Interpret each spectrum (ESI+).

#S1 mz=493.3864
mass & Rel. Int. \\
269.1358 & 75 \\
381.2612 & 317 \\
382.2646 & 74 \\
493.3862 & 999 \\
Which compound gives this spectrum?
Likely formula C28H54O5 ([M+Na]+, ion C28H54NaO5+). Confidence 0.84. Eluted at 6.8 min.
Chance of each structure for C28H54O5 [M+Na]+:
2-ethylhexyl 6-[6-(2-ethylhexoxy)-6-oxohexoxy]hexanoate, CCCCC(CC)COC(=O)CCCCCOCCCCCC(=O)OCC(CC)CCCC (0.21)
CCCCC(CC)COC(=O)CC(OCC(CC)CCCC)C(=O)OCC(CC)CCCC (in silico) (0.03)
other (0.76)
Assigned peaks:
269.1358 = C12H22NaO5+
381.2612 = C20H38NaO5+ (loss of C8H16)
493.3862 = precursor

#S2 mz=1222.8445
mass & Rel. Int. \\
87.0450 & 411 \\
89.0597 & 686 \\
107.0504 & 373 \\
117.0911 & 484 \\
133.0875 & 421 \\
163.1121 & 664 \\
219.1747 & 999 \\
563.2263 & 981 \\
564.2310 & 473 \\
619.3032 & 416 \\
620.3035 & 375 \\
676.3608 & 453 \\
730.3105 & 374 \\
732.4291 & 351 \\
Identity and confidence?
By mass alone: 163.1121 C11H15O+, 89.0597 C4H9O2+, 87.0450 C4H7O2+. Often a marker: 89.0597 (polyethylene glycol unit); isomers are possible. No confident formula. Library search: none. Eluted at 6.8 min.

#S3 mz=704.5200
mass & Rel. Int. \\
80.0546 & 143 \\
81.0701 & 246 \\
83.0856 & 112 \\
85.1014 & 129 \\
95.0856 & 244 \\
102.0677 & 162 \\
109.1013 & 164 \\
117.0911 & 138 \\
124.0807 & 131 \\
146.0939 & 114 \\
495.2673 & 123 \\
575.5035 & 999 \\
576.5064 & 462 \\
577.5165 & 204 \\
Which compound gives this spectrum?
Best ion formula, uncertain: C38H75NO8P+. Likely class: Glycerophospholipids. Confidence 0.75. Eluted at 6.8 min.
Assigned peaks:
81.0701 = C6H9+
83.0856 = C6H11+
85.1014 = C6H13+
95.0856 = C7H11+
109.1013 = C8H13+
117.0911 = C6H13O2+
575.5035 = C37H67O4+ (loss of CH8NO4P)
577.5165 = C37H69O4+ (loss of CH6NO4P)

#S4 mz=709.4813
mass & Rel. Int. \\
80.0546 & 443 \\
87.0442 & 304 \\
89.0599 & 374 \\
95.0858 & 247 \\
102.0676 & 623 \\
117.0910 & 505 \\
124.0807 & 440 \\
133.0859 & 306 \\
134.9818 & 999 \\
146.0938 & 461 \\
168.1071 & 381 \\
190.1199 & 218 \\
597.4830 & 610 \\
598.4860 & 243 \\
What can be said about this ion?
Likely formula C38H71O8P ([M+Na]+, ion C38H71NaO8P+). Likely class: Glycerophospholipids. A better scan would help confirm this. Confidence 0.88. Eluted at 6.9 min.
Chance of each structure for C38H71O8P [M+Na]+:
CCCCCC=CCC=CCCCCCCCC(=O)OC(COC(=O)CCCCCCCCCCCCCCC)COP(=O)(O)OC (0.15)
CCCCCCC=CCC=CCCCCCCCC(=O)OC(COC(=O)CCCCCCCCCCCCCC)COP(=O)(O)OC (0.03)
CCCCC=CCC=CCCCCCCCC(=O)OC(COC(=O)CCCCCCCCCCCCCCCC)COP(=O)(O)OC (0.03)
other (0.79)
Assigned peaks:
87.0442 = C4H7O2+
95.0858 = C7H11+
117.0910 = C6H13O2+
134.9818 = CH5NaO4P+

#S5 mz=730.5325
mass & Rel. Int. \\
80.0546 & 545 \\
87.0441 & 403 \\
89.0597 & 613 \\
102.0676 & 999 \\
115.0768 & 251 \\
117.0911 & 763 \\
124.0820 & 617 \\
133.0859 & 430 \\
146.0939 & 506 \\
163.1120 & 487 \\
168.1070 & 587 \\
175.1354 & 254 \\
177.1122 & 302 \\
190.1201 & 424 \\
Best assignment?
Best ion formula, uncertain: C36H76NO13+. This spectrum alone may not be enough to confirm it. Confidence 0.51. Eluted at 6.9 min.
Assigned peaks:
87.0441 = C4H7O2+
89.0597 = C4H9O2+
117.0911 = C6H13O2+
133.0859 = C6H13O3+
163.1120 = C11H15O+
175.1354 = C12H17N+•
177.1122 = C8H17O4+

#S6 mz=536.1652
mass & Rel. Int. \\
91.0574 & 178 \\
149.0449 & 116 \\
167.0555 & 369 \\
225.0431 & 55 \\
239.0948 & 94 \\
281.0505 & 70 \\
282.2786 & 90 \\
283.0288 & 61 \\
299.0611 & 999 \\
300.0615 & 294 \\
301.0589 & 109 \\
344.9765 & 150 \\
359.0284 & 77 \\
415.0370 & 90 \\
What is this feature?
Likely siloxane background ion. Confidence 0.95. Eluted at 6.9 min.

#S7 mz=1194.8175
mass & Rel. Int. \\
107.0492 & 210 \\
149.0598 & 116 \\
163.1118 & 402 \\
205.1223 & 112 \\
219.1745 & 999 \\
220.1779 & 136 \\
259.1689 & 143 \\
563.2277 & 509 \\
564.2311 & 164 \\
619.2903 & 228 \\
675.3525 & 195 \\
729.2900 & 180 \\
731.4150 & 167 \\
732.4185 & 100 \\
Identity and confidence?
Likely Antioxidant 1010, CC(C)(C)c1cc(CCC(=O)OCC(COC(=O)CCc2cc(C(C)(C)C)c(O)c(C(C)(C)C)c2)(COC(=O)CCc2cc(C(C)(C)C)c(O)c(C(C)(C)C)c2)COC(=O)CCc2cc(C(C)(C)C)c(O)c(C(C)(C)C)c2)cc(C(C)(C)C)c1O (C73H108O12, [M+NH4]+). Confidence 0.83. Eluted at 6.9 min.
Chance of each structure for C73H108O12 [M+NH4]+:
Antioxidant 1010, CC(C)(C)c1cc(CCC(=O)OCC(COC(=O)CCc2cc(C(C)(C)C)c(O)c(C(C)(C)C)c2)(COC(=O)CCc2cc(C(C)(C)C)c(O)c(C(C)(C)C)c2)COC(=O)CCc2cc(C(C)(C)C)c(O)c(C(C)(C)C)c2)cc(C(C)(C)C)c1O (0.83)
other (0.17)
Assigned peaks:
107.0492 = C7H7O+ hydroxybenzyl
149.0598 = C9H9O2+
163.1118 = C11H15O+
205.1223 = C13H17O2+
219.1745 = C15H23O+
259.1689 = C17H23O2+
675.3525 = C40H51O9+
729.2900 = C41H45O12+
731.4150 = C44H59O9+

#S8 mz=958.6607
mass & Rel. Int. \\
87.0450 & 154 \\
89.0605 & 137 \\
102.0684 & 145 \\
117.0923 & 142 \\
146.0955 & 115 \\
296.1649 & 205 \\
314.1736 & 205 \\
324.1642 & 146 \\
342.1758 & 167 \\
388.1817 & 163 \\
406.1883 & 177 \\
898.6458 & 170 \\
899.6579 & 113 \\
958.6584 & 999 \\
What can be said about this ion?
By mass alone: 89.0605 C4H9O2+, 87.0450 C4H7O2+. Often a marker: 89.0605 (polyethylene glycol unit); isomers are possible. No confident formula. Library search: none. Eluted at 7.0 min.

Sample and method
Sample origin: Zea mays
Mass spectrometer: Q-Exactive
Preparation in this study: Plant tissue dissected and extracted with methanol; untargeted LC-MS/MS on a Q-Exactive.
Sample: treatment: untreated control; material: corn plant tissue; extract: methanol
Data set: Corn-Bacillus Interaction V
Tags: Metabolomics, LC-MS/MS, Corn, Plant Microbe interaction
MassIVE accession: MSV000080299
